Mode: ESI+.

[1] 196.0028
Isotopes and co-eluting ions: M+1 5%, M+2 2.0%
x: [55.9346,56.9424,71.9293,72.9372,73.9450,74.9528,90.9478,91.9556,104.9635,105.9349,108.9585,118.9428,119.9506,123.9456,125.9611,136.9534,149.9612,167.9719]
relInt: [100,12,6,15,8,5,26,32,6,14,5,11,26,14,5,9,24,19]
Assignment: Likely inorganic or metal-containing ion. (p = 0.80). It comes off at 208 s. Collision energy 60.

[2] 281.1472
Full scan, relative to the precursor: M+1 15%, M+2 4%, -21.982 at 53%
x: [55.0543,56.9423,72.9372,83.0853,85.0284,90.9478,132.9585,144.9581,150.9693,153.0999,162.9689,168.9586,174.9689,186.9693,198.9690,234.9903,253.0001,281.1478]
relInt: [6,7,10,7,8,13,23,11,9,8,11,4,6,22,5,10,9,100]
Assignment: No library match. No formula scored well. By mass alone: 85.0284 C4H5O2+, 83.0853 C6H11+, 55.0543 C4H7+. It comes off at 224 s. Collision energy 60.

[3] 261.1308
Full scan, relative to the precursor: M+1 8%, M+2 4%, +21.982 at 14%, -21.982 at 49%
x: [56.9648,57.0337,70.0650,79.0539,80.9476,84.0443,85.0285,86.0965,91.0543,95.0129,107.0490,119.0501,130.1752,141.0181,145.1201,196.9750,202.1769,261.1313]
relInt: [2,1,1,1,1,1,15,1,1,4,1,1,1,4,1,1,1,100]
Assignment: Fragments: 95.0129 C5H3O2+, 85.0285 C4H5O2+. Ion formula probably C10H22NaO6+. (p = 0.50). It comes off at 212 s. Collision energy 60.

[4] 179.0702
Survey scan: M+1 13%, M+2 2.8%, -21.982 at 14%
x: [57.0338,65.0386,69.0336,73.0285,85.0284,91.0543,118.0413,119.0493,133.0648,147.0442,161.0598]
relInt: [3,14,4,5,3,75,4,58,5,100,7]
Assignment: Peaks explained: 147.0442 C9H7O2+, 119.0493 C8H7O+, 91.0543 C7H7+. Tentatively Methyl 4-hydroxycinnamate, COC(=O)C=Cc1ccc(O)cc1 (C10H10O3, [M+H]+). (p = 0.67). It comes off at 211 s. Collision energy 60.
Chance of each structure for C10H10O3 [M+H]+: Methyl 4-hydroxycinnamate, COC(=O)C=Cc1ccc(O)cc1: 67%; none of these: 33%

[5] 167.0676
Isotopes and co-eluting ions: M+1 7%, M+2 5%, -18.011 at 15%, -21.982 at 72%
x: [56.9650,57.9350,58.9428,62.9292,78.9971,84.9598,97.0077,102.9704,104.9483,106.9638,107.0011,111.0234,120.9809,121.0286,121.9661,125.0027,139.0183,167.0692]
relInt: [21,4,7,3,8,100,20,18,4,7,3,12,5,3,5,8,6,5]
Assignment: Composition C7H12NaO3+; not identified further. Another ion of the same compound would help confirm this. Much of the strong signal is not assigned to this ion. It comes off at 222 s. Collision energy 60.

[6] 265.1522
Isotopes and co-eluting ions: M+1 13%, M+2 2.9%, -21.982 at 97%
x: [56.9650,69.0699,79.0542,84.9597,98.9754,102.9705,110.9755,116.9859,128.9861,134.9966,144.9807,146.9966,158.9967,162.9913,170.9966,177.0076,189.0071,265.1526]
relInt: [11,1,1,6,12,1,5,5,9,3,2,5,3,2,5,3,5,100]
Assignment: Composition C12H22N2NaO3+; not identified further. Another ion of the same compound would help confirm this. It comes off at 223 s. Collision energy 60.

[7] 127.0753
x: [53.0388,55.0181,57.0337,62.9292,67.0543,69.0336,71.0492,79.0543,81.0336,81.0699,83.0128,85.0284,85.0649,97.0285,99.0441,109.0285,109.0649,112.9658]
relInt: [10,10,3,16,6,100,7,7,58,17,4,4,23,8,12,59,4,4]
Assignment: Fragments: 81.0336 C5H5O+, 69.0336 C4H5O+. C7H11O2+; most likely C7H10O2 as [M+H]+. No structure assigned. (p = 0.84) The spectrum may be mixed. It comes off at 218 s. Collision energy 60.
Chance of each structure for C7H10O2 [M+H]+: 2-(Ethoxymethyl)furan, CCOCc1ccco1: 14%; 6-oxohept-3-enal, CC(=O)CC=CCC=O: 14%; 4-hydroxyhepta-3,5-dien-2-one, CC=CC(O)=CC(C)=O: 12%; none of these: 60%

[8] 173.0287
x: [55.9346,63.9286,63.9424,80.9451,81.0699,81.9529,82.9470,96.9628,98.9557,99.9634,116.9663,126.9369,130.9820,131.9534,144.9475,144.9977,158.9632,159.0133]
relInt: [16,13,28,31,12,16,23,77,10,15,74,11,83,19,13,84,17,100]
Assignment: Likely inorganic or metal-containing ion. (p = 0.80) The spectrum may be mixed. It comes off at 206 s. Collision energy 60.

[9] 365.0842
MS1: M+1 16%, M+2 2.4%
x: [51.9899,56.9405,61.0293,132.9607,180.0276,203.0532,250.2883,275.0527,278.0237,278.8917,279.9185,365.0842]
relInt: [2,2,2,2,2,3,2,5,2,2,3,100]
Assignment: Peaks explained: 275.0527 C12H12NaO6+, 203.0532 C6H12NaO6+, 61.0293 C2H5O2+. Ion formula probably C15H18NaO9+. It comes off at 221 s. Collision energy 60.

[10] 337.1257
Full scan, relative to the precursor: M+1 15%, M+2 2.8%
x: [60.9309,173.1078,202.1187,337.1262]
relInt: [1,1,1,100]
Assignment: Composition C15H22NaO7+; not identified further. Another ion of the same compound would help confirm this. It comes off at 215 s. Collision energy 60.

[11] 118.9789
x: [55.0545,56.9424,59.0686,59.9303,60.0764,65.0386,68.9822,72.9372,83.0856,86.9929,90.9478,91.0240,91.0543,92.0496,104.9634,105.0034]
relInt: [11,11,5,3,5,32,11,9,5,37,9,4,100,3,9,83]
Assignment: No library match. No formula scored well. The spectrum may be mixed. It comes off at 210 s. Collision energy 60.

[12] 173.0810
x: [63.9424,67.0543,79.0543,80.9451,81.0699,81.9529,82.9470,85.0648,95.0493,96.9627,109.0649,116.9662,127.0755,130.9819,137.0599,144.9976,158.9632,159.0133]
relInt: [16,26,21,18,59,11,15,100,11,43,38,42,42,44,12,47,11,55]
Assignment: Main product ions: 127.0755 C7H11O2+, 109.0649 C7H9O+, 85.0648 C5H9O+, 81.0699 C6H9+, 79.0543 C6H7+, 67.0543 C5H7+. Ion formula probably C8H13O4+. (p = 0.56) The spectrum may be mixed. It comes off at 218 s. Collision energy 60.

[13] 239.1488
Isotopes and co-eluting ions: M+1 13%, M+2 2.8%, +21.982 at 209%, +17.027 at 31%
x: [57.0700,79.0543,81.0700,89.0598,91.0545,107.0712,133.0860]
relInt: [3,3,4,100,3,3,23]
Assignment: Fragment formulas: 133.0860 C6H13O3+, 89.0598 C4H9O2+, 81.0700 C6H9+. Likely pentaethylene glycol, OCCOCCOCCOCCOCCO (C10H22O6, [M+H]+). Likely class: Organooxygen compounds. (p = 0.88). It comes off at 213 s. Collision energy 60.
Chance of each structure for C10H22O6 [M+H]+: pentaethylene glycol, OCCOCCOCCOCCOCCO: 88%; none of these: 12%

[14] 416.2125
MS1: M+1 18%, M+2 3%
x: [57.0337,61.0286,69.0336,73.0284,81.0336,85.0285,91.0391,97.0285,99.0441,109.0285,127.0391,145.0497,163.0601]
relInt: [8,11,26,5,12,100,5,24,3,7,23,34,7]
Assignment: Peaks explained: 145.0497 C6H9O4+, 85.0285 C4H5O2+. [M+NH4]+ of C16H30O11; a weak lead is CCCCOC1OC(CO)C(OC2OC(CO)C(O)C(O)C2O)C(O)C1O or something close to it. (p = 0.52). It comes off at 221 s. Collision energy 60.
Chance of each structure for C16H30O11 [M+NH4]+: CCCCOC1OC(CO)C(OC2OC(CO)C(O)C(O)C2O)C(O)C1O: 34%; none of these: 66%

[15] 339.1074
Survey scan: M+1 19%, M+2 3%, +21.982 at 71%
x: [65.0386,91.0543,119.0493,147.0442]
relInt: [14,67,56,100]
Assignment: Assigned ions: 147.0442 C9H7O2+, 119.0493 C8H7O+, 91.0543 C7H7+. [M+H]+ of C16H18O8; a weak lead is 4-P-Coumaroylquinic acid, O=C(C=Cc1ccc(O)cc1)OC1C(O)CC(O)(C(=O)O)CC1O or something close to it. (p = 0.56). It comes off at 208 s. Collision energy 60.
Chance of each structure for C16H18O8 [M+H]+: O=C(C=Cc1ccc(O)cc1)OC1CC(O)(C(=O)O)CC(O)C1O: 30%; 4-P-Coumaroylquinic acid, O=C(C=Cc1ccc(O)cc1)OC1C(O)CC(O)(C(=O)O)CC1O: 12%; none of these: 58%

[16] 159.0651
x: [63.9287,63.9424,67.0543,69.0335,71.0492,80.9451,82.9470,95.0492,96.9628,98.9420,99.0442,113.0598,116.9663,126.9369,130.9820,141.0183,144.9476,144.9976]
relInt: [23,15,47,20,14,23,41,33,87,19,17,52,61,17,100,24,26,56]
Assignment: Fragment formulas: 113.0598 C6H9O2+, 67.0543 C5H7+. Ion formula probably C7H11O4+. Much of the strong signal is not assigned to this ion. The spectrum may be mixed. It comes off at 205 s. Collision energy 60.

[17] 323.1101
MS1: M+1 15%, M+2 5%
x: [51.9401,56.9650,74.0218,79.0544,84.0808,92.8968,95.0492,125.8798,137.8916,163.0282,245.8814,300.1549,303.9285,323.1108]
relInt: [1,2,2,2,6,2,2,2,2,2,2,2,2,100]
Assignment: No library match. No formula scored well. By mass alone: 95.0492 C6H7O+, 84.0808 C5H10N+, 79.0544 C6H7+. It comes off at 211 s. Collision energy 60.

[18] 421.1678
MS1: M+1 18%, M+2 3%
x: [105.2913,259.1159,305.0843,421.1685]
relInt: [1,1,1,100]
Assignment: Fragment formulas: 305.0843 C10H18NaO9+, 259.1159 C10H20NaO6+. Ion formula probably C16H30NaO11+. (p = 0.90). It comes off at 220 s. Collision energy 60.
Chance of each structure for C16H30O11 [M+Na]+: CCCCOC1OC(CO)C(OC2OC(CO)C(O)C(O)C2O)C(O)C1O: 5%; CC(C)(C)C(=O)C(O)C(O)C(OC1OC(CO)C(O)C(O)C1O)C(O)CO: 5%; none of these: 90%

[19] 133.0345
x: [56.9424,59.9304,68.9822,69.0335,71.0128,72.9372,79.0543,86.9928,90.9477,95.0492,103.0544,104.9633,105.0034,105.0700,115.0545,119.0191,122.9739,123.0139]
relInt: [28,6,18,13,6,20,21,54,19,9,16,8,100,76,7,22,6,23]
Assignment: Likely magnesium adduct ion: MgC3H9O4+. (p = 0.97) The spectrum may be mixed. It comes off at 219 s. Collision energy 60.

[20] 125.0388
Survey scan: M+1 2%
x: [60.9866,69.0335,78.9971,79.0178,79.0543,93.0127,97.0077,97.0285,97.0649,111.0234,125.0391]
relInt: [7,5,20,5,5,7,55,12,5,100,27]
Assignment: Likely aluminium adduct ion: AlC2H10O4+. (p = 0.86). It comes off at 224 s. Collision energy 60.

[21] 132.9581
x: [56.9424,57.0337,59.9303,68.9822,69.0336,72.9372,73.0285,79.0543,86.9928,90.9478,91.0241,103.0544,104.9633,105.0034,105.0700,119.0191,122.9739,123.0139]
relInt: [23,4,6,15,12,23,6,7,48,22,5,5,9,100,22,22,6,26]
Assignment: Likely iron adduct ion: FeC2H5O3+. A better scan would help confirm this. (p = 0.95) The spectrum may be mixed. It comes off at 220 s. Collision energy 60.

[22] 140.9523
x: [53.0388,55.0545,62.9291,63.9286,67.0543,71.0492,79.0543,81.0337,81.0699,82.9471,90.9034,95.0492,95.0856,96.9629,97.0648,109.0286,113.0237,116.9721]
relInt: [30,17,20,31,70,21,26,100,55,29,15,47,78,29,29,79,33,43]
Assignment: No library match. No formula scored well. The spectrum may be mixed. It comes off at 212 s. Collision energy 60.

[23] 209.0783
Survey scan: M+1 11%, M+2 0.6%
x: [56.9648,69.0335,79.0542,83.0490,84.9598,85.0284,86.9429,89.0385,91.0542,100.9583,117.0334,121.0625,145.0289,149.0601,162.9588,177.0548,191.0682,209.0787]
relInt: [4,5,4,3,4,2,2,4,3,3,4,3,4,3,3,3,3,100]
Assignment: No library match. No formula scored well. Losses from the precursor: H2O to 191.0682. By mass alone: 85.0284 C4H5O2+, 83.0490 C5H7O+, 79.0542 C6H7+, 69.0335 C4H5O+. It comes off at 215 s. Collision energy 60.

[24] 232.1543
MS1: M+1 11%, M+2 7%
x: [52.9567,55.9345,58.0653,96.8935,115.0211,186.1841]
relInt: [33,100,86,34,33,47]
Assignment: Ion formula probably C11H22NO4+. A better scan would help confirm this. Much of the strong signal is not assigned to this ion. It comes off at 216 s. Collision energy 60.

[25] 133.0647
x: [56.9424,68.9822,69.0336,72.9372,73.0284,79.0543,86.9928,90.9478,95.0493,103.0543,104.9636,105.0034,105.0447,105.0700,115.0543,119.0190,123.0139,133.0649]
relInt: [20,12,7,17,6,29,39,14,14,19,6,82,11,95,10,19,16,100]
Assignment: Assigned ions: 105.0700 C8H9+, 103.0543 C8H7+, 95.0493 C6H7O+, 79.0543 C6H7+. Composition C9H9O+; not identified further. The spectrum may be mixed. It comes off at 217 s. Collision energy 60.

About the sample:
Instrument: Thermo Q Exactive Orbitrap
Method: positive mode, data-dependent top5 MS2
Run type: pooled QC
Sample: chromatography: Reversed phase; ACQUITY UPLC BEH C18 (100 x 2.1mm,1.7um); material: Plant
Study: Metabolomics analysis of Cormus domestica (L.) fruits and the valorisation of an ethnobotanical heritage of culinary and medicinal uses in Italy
